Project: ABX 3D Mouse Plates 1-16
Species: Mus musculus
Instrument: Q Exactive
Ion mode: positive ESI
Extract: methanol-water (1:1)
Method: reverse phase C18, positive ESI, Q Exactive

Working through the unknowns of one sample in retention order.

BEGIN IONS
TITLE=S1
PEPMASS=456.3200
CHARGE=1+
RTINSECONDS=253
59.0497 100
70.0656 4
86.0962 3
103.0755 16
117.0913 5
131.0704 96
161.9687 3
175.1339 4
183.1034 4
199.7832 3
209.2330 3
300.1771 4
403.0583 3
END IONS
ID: Small ions: 131.0704 C6H11O3+, 103.0755 C5H11O2+, 59.0497 C3H7O+.

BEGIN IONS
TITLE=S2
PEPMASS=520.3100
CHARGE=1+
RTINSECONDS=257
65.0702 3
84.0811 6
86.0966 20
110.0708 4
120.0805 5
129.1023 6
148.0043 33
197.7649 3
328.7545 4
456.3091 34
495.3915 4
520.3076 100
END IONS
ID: Small ions: 120.0805 C8H10N+, 110.0708 C5H8N3+, 86.0966 C5H12N+, 84.0811 C5H10N+.

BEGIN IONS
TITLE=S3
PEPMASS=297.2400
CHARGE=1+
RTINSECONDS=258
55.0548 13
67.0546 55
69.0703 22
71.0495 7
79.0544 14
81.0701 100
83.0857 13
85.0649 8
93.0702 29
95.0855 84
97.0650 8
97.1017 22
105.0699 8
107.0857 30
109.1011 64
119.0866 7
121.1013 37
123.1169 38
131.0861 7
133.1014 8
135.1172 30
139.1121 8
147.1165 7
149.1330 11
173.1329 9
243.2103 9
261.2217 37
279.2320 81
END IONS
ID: Small ions: 97.1017 C7H13+, 97.0650 C6H9O+, 95.0855 C7H11+, 93.0702 C7H9+, 85.0649 C5H9O+, 83.0857 C6H11+, 81.0701 C6H9+, 79.0544 C6H7+, 71.0495 C4H7O+, 69.0703 C5H9+, 67.0546 C5H7+, 55.0548 C4H7+.

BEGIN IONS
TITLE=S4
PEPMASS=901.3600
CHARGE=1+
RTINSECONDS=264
52.9865 2
55.0548 3
56.0499 8 C3H6N+
60.0450 4 C2H6NO+
68.8987 3
70.0655 75 C4H8N+
72.0811 43 C4H10N+
74.0603 14 C3H8NO+
81.9398 3
84.0444 34 C4H6NO+
84.0809 60 C5H10N+
86.0966 100 C5H12N+
87.0555 4 C3H7N2O+
87.1000 4
101.0710 18 C4H9N2O+
102.0550 14 C4H8NO2+
104.0532 4
110.0714 26 C5H8N3+
120.0809 47 C8H10N+
121.0843 4
129.1024 55
136.0761 29 C8H10NO+
159.0921 7 C10H11N2+
181.0617 3
183.1492 4
201.1226 5 C9H17N2O3+
308.8300 3
END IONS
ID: Best ion formula, uncertain: C48H54N4NaO12+. This ion alone may not settle the call. (p = 0.64)

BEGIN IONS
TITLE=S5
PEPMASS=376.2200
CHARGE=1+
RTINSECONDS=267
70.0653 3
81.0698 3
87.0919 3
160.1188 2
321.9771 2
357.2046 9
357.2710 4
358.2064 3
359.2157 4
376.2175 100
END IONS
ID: Small ions: 87.0919 C4H11N2+, 81.0698 C6H9+, 70.0653 C4H8N+.

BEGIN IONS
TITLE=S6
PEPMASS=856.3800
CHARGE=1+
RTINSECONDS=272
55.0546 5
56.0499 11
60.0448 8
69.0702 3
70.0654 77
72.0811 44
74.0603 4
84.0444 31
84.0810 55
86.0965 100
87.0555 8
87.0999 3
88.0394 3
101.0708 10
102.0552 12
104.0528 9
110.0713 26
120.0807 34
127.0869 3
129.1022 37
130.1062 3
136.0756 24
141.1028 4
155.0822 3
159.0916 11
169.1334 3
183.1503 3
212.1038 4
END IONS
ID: Small ions: 159.0916 C10H11N2+, 136.0756 C8H10NO+, 120.0807 C8H10N+, 110.0713 C5H8N3+, 102.0552 C4H8NO2+, 101.0708 C4H9N2O+, 87.0555 C3H7N2O+, 86.0965 C5H12N+, 84.0810 C5H10N+, 84.0444 C4H6NO+, 72.0811 C4H10N+, 70.0654 C4H8N+, 60.0448 C2H6NO+, 56.0499 C3H6N+.

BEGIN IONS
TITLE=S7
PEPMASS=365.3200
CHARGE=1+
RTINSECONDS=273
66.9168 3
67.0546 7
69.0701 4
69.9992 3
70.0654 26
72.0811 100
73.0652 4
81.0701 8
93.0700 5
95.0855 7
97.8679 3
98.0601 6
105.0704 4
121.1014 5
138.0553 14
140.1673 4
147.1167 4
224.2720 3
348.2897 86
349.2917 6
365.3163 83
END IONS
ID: Small ions: 138.0553 C7H8NO2+, 121.1014 C9H13+, 98.0601 C5H8NO+, 95.0855 C7H11+, 93.0700 C7H9+, 81.0701 C6H9+, 72.0811 C4H10N+, 70.0654 C4H8N+, 67.0546 C5H7+.

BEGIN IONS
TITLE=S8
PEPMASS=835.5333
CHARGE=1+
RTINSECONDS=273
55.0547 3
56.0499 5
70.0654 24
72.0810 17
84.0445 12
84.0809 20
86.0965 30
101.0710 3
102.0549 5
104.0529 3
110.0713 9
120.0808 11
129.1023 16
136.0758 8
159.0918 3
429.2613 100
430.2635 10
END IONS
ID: Small ions: 136.0758 C8H10NO+, 120.0808 C8H10N+, 110.0713 C5H8N3+, 86.0965 C5H12N+, 84.0809 C5H10N+, 84.0445 C4H6NO+, 72.0810 C4H10N+, 70.0654 C4H8N+.
